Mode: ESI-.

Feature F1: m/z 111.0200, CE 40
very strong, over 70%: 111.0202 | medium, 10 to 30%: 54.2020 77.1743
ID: The ion is C4H3N2O2-. This scan alone may not settle the call. The spectrum may be mixed. Observed at 2.1 min.

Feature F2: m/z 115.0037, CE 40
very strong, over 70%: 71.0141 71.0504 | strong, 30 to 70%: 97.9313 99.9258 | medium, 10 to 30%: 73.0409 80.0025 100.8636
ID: Ion formula probably C4H3O4-. This spectrum alone may not be enough to confirm it. The spectrum may be mixed. Observed at 1.4 min.

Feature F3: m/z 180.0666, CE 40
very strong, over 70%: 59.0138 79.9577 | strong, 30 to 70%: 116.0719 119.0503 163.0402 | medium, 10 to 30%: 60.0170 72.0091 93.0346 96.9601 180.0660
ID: Ion C9H10NO3-, likely [M-H]- of C9H11NO3; structure open. The spectrum may be mixed. Observed at 3.9 min.
Peaks:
- 180.0660 C9H10NO3- (precursor)
- 163.0402 C9H7O3- (NH3 lost)
- 119.0503 C8H7O- (CH3NO2 lost)
- 93.0346 C6H5O- (C3H5NO2 lost)
- 72.0091 C2H2NO2-
- 59.0138 C2H3O2-
Possible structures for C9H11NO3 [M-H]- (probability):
- Tyrosine, NC(Cc1ccc(O)cc1)C(=O)O: 30%
- o-Tyrosine, NC(Cc1ccccc1O)C(=O)O: 11%
- 3-Hydroxyphenylalanine, NC(Cc1cccc(O)c1)C(=O)O: 7%
- other: 52%

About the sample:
Species: Mus musculus
MS platform: Thermo Q Exactive Plus Orbitrap
Study design: Bone marrow-derived macrophages from wild-type and ApoE-knockout mice were profiled by HILIC LC-MS metabolomics to test how ApoE affects mitochondrial and central carbon metabolism. Wild-type cells were also stimulated with IL-4.
Preparation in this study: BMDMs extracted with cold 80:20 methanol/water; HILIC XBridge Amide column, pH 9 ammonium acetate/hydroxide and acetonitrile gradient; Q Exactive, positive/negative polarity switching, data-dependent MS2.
Run details: treatment: untreated; material: bone marrow-derived macrophages; genotype: ApoE knockout; chromatography: HILIC; XBridge Amide (100 x 4.6mm, 3.5um)
Title: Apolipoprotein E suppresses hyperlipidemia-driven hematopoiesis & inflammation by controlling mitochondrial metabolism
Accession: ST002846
